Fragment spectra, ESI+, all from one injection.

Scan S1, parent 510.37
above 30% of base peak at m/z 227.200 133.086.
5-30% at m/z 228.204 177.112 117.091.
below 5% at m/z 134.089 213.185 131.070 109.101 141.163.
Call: Tentative composition C26H53O9+. The selected precursor is its M+1 isotope peak. It comes off at 1723 s.

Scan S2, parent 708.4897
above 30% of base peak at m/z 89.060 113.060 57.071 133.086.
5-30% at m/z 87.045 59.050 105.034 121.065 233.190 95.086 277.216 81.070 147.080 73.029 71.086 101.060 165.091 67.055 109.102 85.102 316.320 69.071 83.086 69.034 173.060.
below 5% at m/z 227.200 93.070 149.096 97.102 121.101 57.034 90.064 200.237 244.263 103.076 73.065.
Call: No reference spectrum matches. Formula: undetermined. Fragments with one fitting formula: 113.060 C6H9O2+, 109.102 C8H13+, 101.060 C5H9O2+, 95.086 C7H11+, 89.060 C4H9O2+, 87.045 C4H7O2+, 85.102 C6H13+, 83.086 C6H11+, 81.070 C6H9+, 73.029 C3H5O2+, 71.086 C5H11+, 69.071 C5H9+, 69.034 C4H5O+, 67.055 C5H7+, 59.050 C3H7O+, 57.071 C4H9+. Possible markers: 89.060 (polyethylene glycol unit). It comes off at 1724 s.

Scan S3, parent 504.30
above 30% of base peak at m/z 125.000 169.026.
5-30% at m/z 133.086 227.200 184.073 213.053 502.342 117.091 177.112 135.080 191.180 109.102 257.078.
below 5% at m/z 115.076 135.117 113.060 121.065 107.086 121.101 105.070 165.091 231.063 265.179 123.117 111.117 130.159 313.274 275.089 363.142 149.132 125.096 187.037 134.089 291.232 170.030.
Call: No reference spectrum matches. Formula: undetermined. Fragments with one fitting formula: 117.091 C6H13O2+, 109.102 C8H13+. It comes off at 1718 s.

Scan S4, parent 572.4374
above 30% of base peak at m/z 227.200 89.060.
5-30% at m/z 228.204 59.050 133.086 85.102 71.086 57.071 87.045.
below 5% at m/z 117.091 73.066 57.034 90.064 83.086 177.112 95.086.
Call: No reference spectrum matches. Formula: undetermined. Fragments with one fitting formula: 89.060 C4H9O2+, 87.045 C4H7O2+, 85.102 C6H13+, 71.086 C5H11+, 59.050 C3H7O+, 57.071 C4H9+. Possible markers: 89.060 (polyethylene glycol unit). It comes off at 1719 s.

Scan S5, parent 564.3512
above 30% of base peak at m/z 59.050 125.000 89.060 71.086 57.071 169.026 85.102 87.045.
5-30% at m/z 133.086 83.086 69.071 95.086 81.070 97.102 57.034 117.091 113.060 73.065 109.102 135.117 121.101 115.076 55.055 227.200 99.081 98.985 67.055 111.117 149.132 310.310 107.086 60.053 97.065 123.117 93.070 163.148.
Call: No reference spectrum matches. Formula: undetermined. Fragments with one fitting formula: 149.132 C11H17+, 135.117 C10H15+, 123.117 C9H15+, 121.101 C9H13+, 115.076 C6H11O2+, 113.060 C6H9O2+, 111.117 C8H15+, 109.102 C8H13+, 107.086 C8H11+, 99.081 C6H11O+, 97.102 C7H13+, 97.065 C6H9O+, 95.086 C7H11+, 93.070 C7H9+, 89.060 C4H9O2+, 87.045 C4H7O2+, 85.102 C6H13+, 83.086 C6H11+, 81.070 C6H9+, 73.065 C4H9O+, 71.086 C5H11+, 69.071 C5H9+, 67.055 C5H7+, 59.050 C3H7O+, 57.071 C4H9+, 57.034 C3H5O+, 55.055 C4H7+. Possible markers: 89.060 (polyethylene glycol unit). It comes off at 1720 s.

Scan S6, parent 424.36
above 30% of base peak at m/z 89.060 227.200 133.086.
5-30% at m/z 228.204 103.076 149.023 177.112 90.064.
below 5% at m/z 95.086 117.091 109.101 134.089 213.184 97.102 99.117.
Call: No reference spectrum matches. Formula: undetermined. Fragments with one fitting formula: 103.076 C5H11O2+, 89.060 C4H9O2+. Possible markers: 89.060 (polyethylene glycol unit). It comes off at 1721 s.

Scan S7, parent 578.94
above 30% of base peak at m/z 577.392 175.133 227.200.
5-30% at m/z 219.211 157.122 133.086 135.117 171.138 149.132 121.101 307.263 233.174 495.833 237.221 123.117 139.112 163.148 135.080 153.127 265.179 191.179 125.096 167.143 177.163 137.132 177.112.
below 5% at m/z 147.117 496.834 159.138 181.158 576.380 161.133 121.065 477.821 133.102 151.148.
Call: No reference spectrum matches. Formula: undetermined. Fragments with one fitting formula: 163.148 C12H19+, 149.132 C11H17+, 135.117 C10H15+, 123.117 C9H15+, 121.101 C9H13+. It comes off at 1714 s.

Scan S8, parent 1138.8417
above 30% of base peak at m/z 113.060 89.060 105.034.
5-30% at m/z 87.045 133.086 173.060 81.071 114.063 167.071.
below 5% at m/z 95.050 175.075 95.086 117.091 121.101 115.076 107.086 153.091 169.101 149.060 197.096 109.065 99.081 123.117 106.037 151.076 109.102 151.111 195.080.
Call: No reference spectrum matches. Formula: undetermined. Fragments with one fitting formula: 113.060 C6H9O2+, 89.060 C4H9O2+, 87.045 C4H7O2+, 81.071 C6H9+. Possible markers: 89.060 (polyethylene glycol unit). It comes off at 1715 s.

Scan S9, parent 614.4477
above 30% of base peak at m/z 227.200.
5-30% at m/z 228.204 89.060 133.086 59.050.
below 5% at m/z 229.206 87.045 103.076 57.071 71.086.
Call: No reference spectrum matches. Formula: undetermined. Fragments with one fitting formula: 89.060 C4H9O2+, 59.050 C3H7O+. Possible markers: 89.060 (polyethylene glycol unit). It comes off at 1722 s.

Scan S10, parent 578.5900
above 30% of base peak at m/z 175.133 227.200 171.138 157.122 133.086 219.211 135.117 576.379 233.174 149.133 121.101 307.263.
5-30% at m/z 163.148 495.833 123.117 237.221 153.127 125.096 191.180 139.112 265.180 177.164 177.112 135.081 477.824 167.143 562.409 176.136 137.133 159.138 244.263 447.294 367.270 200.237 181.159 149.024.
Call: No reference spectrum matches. Formula: undetermined. Fragments with one fitting formula: 163.148 C12H19+, 149.133 C11H17+, 137.133 C10H17+, 135.117 C10H15+, 135.081 C9H11O+, 123.117 C9H15+, 121.101 C9H13+. It comes off at 1722 s.

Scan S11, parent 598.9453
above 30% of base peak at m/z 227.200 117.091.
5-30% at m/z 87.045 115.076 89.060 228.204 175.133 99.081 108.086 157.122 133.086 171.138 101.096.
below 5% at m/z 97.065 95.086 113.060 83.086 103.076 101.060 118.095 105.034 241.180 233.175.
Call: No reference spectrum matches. Formula: undetermined. Fragments with one fitting formula: 117.091 C6H13O2+, 115.076 C6H11O2+, 101.096 C6H13O+, 99.081 C6H11O+, 89.060 C4H9O2+, 87.045 C4H7O2+. Possible markers: 89.060 (polyethylene glycol unit). It comes off at 1722 s.

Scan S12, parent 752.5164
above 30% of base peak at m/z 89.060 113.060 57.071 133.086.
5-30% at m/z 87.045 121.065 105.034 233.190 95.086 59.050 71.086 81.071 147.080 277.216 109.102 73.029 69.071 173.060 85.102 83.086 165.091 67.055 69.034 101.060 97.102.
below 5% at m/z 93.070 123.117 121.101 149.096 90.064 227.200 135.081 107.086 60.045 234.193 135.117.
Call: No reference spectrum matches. Formula: undetermined. Fragments with one fitting formula: 121.065 C8H9O+, 113.060 C6H9O2+, 109.102 C8H13+, 101.060 C5H9O2+, 97.102 C7H13+, 95.086 C7H11+, 89.060 C4H9O2+, 87.045 C4H7O2+, 85.102 C6H13+, 83.086 C6H11+, 81.071 C6H9+, 73.029 C3H5O2+, 71.086 C5H11+, 69.071 C5H9+, 69.034 C4H5O+, 67.055 C5H7+, 59.050 C3H7O+, 57.071 C4H9+. Possible markers: 89.060 (polyethylene glycol unit). It comes off at 1717 s.

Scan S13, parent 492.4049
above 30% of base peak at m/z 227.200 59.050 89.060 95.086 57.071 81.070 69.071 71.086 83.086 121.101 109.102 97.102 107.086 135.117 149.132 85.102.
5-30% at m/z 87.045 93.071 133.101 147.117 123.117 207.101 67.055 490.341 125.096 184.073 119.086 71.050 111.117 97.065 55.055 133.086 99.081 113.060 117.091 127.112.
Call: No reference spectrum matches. Formula: undetermined. Fragments with one fitting formula: 147.117 C11H15+, 135.117 C10H15+, 125.096 C8H13O+, 123.117 C9H15+, 121.101 C9H13+, 119.086 C9H11+, 117.091 C6H13O2+, 113.060 C6H9O2+, 111.117 C8H15+, 109.102 C8H13+, 107.086 C8H11+, 99.081 C6H11O+, 97.102 C7H13+, 97.065 C6H9O+, 95.086 C7H11+, 93.071 C7H9+, 89.060 C4H9O2+, 87.045 C4H7O2+, 85.102 C6H13+, 83.086 C6H11+, 81.070 C6H9+, 71.086 C5H11+, 71.050 C4H7O+, 69.071 C5H9+, 67.055 C5H7+, 59.050 C3H7O+, 57.071 C4H9+, 55.055 C4H7+. Possible markers: 89.060 (polyethylene glycol unit). It comes off at 1723 s.

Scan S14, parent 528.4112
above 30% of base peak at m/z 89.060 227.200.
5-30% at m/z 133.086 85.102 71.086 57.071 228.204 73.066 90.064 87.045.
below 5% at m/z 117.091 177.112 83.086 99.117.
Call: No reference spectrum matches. Formula: undetermined. Fragments with one fitting formula: 89.060 C4H9O2+, 87.045 C4H7O2+, 85.102 C6H13+, 73.066 C4H9O+, 71.086 C5H11+, 57.071 C4H9+. Possible markers: 89.060 (polyethylene glycol unit). It comes off at 1716 s.

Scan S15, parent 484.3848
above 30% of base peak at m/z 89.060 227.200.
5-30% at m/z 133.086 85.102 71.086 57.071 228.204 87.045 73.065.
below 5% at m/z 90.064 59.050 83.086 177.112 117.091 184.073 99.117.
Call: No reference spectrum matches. Formula: undetermined. Fragments with one fitting formula: 89.060 C4H9O2+, 87.045 C4H7O2+, 85.102 C6H13+, 73.065 C4H9O+, 71.086 C5H11+, 57.071 C4H9+. Possible markers: 89.060 (polyethylene glycol unit). It comes off at 1713 s.

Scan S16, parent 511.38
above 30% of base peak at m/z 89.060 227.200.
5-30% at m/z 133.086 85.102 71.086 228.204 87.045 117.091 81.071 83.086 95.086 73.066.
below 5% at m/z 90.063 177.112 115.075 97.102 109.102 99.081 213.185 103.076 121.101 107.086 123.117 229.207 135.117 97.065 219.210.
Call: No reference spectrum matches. Formula: undetermined. Fragments with one fitting formula: 117.091 C6H13O2+, 95.086 C7H11+, 89.060 C4H9O2+, 87.045 C4H7O2+, 85.102 C6H13+, 83.086 C6H11+, 81.071 C6H9+, 73.066 C4H9O+, 71.086 C5H11+. Possible markers: 89.060 (polyethylene glycol unit). It comes off at 1715 s.

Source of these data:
Organism: Theonella swinhoei
Acquired on: Q Exactive
Preparation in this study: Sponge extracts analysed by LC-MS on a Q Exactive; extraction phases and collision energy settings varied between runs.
Data set: Theonella swinhoei (white chemotype)
Accession: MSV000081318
